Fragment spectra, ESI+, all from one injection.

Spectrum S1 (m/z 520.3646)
119.0828:9 187.1464:29[C14H19+] 223.1605:8 247.1702:15[C16H23O2+] 393.3138:11[C28H41O+ (C2H9NO5 lost)] 394.3153:14[C20H44NO6+ (C10H6 lost)] 411.3281:23[C28H43O2+ (C2H7NO4 lost)] 412.3336:7 439.3154:10[C29H43O3+ (CH7NO3 lost)] 457.3297:100[C29H45O4+ (CH5NO2 lost)] 458.3349:20 485.3254:15[C30H45O5+ (H2O + NH3 lost)] 486.3214:14[C29H44NO5+ (CH6O lost)] 503.3401:9[C30H47O6+ (NH3 lost)]
Call: Best ion formula, uncertain: C30H50NO6+. tR 329 s.

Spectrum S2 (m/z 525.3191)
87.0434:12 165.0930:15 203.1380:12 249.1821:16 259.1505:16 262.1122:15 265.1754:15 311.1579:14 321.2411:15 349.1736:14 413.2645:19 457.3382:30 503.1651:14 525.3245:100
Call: Best ion formula, uncertain: C30H46NaO6+. This ion alone may not settle the call. tR 330 s.

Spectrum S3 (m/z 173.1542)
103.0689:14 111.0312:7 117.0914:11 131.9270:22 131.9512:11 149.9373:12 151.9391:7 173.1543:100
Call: Ion formula C10H21O2+; adduct and structure open. A better scan would help confirm this. tR 333 s.

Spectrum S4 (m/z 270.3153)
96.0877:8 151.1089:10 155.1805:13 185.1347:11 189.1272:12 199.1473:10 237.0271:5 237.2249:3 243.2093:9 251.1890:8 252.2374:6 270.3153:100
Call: Best ion formula, uncertain: C18H40N+. tR 338 s.

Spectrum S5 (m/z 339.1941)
81.0686:3 151.0932:3 292.2310:4 303.1885:3 303.2305:4 306.6685:4 319.2232:5 321.1830:80[C20H26NaO2+ (H2O lost)] 321.2354:3 322.1901:20 337.2260:5 339.1948:100[C20H28NaO3+ precursor]
Call: Best ion formula, uncertain: C20H28NaO3+. tR 334 s.
Candidates for C20H28O3 [M+Na]+, with the chance of each: CC(C)(O)c1ccc2c(c1)CCC1C(C)(C(=O)O)CCCC21C 0.10; CC(C)c1ccc2c(c1)C(O)CC1C(C)(C(=O)O)CCCC21C 0.07; none of these 0.83

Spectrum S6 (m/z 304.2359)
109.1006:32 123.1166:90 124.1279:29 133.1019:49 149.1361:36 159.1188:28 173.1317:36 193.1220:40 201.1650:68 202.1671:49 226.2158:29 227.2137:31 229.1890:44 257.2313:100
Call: Best ion formula, uncertain: C20H31O2+. The selected precursor is its M+1 isotope peak. tR 336 s.

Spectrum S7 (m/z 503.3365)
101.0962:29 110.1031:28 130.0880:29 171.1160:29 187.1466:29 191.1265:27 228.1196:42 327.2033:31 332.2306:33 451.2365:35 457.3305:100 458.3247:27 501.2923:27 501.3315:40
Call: Best ion formula, uncertain: C30H47O6+. A better scan would help confirm this. Much of the strong signal is not assigned to this ion. tR 332 s.

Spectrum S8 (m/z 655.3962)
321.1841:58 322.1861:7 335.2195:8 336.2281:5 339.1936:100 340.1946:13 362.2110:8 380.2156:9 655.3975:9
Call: Best ion formula, uncertain: C40H56NaO6+. tR 334 s.

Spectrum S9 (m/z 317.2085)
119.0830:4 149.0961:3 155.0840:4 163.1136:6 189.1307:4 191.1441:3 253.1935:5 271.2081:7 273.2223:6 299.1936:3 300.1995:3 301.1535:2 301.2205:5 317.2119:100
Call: Best ion formula, uncertain: C20H29O3+. tR 332 s.

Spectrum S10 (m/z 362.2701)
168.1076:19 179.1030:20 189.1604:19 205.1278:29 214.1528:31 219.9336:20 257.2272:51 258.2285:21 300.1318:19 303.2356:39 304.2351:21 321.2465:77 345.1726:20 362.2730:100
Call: Best ion formula, uncertain: C22H36NO3+. A better scan would help confirm this. Much of the strong signal is not assigned to this ion. tR 335 s.

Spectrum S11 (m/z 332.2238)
149.0581:4[C9H9O2+ (C11H21NO lost)] 187.1112:32[C13H15O+ (C7H15NO2 lost)] 199.1129:4[C14H15O+ (C6H15NO2 lost)] 209.1391:4 213.1268:4[C15H17O+ (C5H13NO2 lost)] 315.1941:100[C20H27O3+ (NH3 lost)] 316.1974:28 317.1992:5
Call: Tentatively CC(C)c1ccc2c(c1)C(=O)CC1C(C)(C(=O)O)CCCC21C (C20H26O3, [M+NH4]+). tR 342 s.
Candidates for C20H26O3 [M+NH4]+, with the chance of each: CC(C)c1ccc2c(c1)C(=O)CC1C(C)(C(=O)O)CCCC21C 0.55; CC(C)c1ccc2c(c1)C(=O)CC1C(C)(OC=O)CCCC21C 0.08; CC(C)c1cc2c(cc1O)C1(C)CCCC3(C)C(=O)OC(C2)C31 0.06; CC(C)c1ccc2c(c1)CC(=O)C1C(C)(C(=O)O)CCCC21C 0.05; CC(C)c1ccc2c(c1)C(=O)CC1(C)C(C(=O)O)CCCC21C 0.05; none of these 0.21

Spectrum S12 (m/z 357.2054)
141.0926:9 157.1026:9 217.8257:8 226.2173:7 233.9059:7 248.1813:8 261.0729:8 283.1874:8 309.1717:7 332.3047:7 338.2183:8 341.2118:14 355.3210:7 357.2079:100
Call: Ion formula C20H30NaO4+; adduct and structure open. This ion alone may not settle the call. tR 336 s.

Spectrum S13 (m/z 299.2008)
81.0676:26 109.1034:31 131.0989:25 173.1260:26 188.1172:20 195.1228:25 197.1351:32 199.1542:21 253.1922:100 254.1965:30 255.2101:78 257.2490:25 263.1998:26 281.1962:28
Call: Losses from the precursor: CO2 to 255.2101. No formula scored well. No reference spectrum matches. tR 336 s.

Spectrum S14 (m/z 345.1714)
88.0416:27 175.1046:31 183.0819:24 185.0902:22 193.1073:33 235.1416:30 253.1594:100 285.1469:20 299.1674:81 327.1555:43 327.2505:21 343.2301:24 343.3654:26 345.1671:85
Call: Best ion formula, uncertain: C20H25O5+. tR 336 s.

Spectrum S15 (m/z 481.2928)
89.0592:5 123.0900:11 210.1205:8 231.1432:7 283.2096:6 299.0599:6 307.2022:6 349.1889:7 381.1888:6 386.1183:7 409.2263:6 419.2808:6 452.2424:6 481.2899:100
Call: Best ion formula, uncertain: C28H42NaO5+. This ion alone may not settle the call. tR 333 s.

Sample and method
Organism: Homo sapiens
Instrument: maXis
Preparation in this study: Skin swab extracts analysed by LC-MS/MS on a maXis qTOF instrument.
Material: skin swab extract
Project: skin swabs
